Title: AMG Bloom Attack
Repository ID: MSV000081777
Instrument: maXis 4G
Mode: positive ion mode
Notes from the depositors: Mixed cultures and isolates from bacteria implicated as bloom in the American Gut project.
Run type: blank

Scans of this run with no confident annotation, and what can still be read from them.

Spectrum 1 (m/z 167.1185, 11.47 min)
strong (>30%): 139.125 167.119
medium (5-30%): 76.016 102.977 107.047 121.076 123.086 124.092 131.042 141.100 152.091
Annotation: Composition C9H15N2O+; not identified further. This scan alone may not settle the call.

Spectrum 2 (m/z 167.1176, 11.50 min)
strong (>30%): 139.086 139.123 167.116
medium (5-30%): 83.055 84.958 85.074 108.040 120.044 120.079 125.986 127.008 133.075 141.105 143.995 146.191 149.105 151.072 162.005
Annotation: Best ion formula, uncertain: C9H15N2O+.

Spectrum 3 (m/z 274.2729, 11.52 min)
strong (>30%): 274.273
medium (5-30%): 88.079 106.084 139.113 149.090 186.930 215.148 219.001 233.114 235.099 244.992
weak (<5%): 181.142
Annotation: Composition C16H36NO2+; not identified further. This scan alone may not settle the call.

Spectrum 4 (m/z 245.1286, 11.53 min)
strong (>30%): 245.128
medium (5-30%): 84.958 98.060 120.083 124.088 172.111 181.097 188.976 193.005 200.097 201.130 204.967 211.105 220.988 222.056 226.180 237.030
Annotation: Composition C14H17N2O2+; not identified further. This scan alone may not settle the call.

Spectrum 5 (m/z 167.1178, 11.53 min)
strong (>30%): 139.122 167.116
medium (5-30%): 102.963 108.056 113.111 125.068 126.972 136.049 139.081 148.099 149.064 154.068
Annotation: Best ion formula, uncertain: C9H15N2O+. This scan alone may not settle the call.

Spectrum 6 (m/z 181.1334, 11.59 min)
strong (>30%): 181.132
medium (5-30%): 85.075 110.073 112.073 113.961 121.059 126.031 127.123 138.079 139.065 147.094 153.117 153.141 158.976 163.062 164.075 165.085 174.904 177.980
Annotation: Best ion formula, uncertain: C10H17N2O+. This scan alone may not settle the call.

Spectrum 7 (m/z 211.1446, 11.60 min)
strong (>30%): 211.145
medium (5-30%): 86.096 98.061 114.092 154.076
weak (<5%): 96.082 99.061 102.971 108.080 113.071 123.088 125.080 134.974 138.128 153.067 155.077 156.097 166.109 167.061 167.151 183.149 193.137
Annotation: Tentatively Cyclo(proline-leucine), CC(C)CC1NC(=O)C2CCCN2C1=O or a related isomer (C11H18N2O2, [M+H]+).
Assigned peaks: 211.145 precursor; 183.149 C10H19N2O+ (CO lost); 138.128 C9H16N+ (C2H3NO2 lost); 114.092 C6H12NO+ (C5H7NO lost); 113.071 C5H9N2O+ (C6H10O lost); 108.080 C7H10N+; 98.061 C5H8NO+; 86.096 C5H12N+
Chance of each structure for C11H18N2O2 [M+H]+: Cyclo(proline-leucine), CC(C)CC1NC(=O)C2CCCN2C1=O (0.32); CCCCC1NC(=O)C2CCCN2C1=O (0.07); not listed (0.61)

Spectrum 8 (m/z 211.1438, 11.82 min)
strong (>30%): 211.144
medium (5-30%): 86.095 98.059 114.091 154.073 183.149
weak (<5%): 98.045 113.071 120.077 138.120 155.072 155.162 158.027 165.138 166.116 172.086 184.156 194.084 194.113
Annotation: Tentatively Cyclo(proline-leucine), CC(C)CC1NC(=O)C2CCCN2C1=O or a related isomer (C11H18N2O2, [M+H]+). Likely class: Carboxylic acids and derivatives.
Assigned peaks: 211.144 precursor; 183.149 C10H19N2O+ (CO lost); 165.138 C10H17N2+ (CH2O2 lost); 114.091 C6H12NO+ (C5H7NO lost); 113.071 C5H9N2O+ (C6H10O lost); 98.059 C5H8NO+; 86.095 C5H12N+
Chance of each structure for C11H18N2O2 [M+H]+: Cyclo(proline-leucine), CC(C)CC1NC(=O)C2CCCN2C1=O (0.44); CCCCC1NC(=O)C2CCCN2C1=O (0.12); not listed (0.44)

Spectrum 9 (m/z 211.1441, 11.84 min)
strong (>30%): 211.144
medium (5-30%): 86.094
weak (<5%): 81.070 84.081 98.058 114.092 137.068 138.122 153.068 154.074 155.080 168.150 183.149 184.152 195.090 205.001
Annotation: Composition C11H19N2O2+; not identified further.

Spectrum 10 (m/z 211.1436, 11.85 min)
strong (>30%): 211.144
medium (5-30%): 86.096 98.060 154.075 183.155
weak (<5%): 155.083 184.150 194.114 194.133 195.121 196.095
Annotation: Tentatively Cyclo(proline-leucine), CC(C)CC1NC(=O)C2CCCN2C1=O or a related isomer (C11H18N2O2, [M+H]+).
Assigned peaks: 211.144 precursor; 98.060 C5H8NO+; 86.096 C5H12N+
Chance of each structure for C11H18N2O2 [M+H]+: Cyclo(proline-leucine), CC(C)CC1NC(=O)C2CCCN2C1=O (0.13); not listed (0.87)

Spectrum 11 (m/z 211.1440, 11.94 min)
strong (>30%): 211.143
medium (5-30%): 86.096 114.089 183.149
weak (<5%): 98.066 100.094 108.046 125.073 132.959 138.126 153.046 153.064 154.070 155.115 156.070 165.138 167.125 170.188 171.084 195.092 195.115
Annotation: Tentatively Cyclo(proline-leucine), CC(C)CC1NC(=O)C2CCCN2C1=O or a related isomer (C11H18N2O2, [M+H]+).

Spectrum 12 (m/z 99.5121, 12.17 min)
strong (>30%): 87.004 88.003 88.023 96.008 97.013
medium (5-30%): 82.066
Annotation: No confident match or formula.

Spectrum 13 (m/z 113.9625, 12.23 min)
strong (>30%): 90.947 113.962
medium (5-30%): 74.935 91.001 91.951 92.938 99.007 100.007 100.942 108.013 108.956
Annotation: Likely inorganic or metal-containing ion.

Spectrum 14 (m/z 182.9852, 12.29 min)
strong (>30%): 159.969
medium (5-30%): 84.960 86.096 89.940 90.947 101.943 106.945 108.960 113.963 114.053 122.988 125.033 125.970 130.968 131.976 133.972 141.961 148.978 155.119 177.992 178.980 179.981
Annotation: Likely inorganic or metal-containing ion. This scan alone may not settle the call.

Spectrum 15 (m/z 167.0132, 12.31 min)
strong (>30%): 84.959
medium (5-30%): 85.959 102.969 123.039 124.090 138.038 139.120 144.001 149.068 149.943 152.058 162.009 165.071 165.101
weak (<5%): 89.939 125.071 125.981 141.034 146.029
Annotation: Probably not a sample metabolite as such: calcium adduct ion, CaC5H7N2O2+. This scan alone may not settle the call.

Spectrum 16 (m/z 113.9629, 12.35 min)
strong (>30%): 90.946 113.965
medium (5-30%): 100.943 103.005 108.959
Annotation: Probably not a sample metabolite as such: iron adduct ion, FeC2H4NO+. This scan alone may not settle the call.

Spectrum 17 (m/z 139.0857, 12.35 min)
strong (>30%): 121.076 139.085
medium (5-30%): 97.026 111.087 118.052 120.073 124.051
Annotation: Composition C7H11N2O+; not identified further. This scan alone may not settle the call.

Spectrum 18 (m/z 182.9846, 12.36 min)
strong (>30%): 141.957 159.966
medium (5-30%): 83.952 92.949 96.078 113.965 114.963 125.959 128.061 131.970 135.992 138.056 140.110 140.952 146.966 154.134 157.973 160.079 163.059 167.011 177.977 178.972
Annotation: Likely inorganic or metal-containing ion. This scan alone may not settle the call.

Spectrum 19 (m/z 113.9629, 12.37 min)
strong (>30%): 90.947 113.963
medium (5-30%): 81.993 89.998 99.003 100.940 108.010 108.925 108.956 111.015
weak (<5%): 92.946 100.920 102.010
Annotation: Probably not a sample metabolite as such: iron adduct ion, FeC2H4NO+. This scan alone may not settle the call.

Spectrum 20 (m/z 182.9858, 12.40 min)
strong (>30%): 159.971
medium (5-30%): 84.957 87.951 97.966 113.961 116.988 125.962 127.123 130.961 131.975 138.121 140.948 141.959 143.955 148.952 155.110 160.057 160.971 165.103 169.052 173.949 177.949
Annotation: Likely inorganic or metal-containing ion. This scan alone may not settle the call.

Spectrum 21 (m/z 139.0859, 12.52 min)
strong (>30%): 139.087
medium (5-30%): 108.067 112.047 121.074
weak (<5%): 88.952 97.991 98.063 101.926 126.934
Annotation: Composition C7H11N2O+; not identified further. This scan alone may not settle the call.

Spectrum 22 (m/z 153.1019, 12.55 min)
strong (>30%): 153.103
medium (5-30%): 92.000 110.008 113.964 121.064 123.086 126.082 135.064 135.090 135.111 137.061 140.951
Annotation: Best ion formula, uncertain: C8H13N2O+. This scan alone may not settle the call.
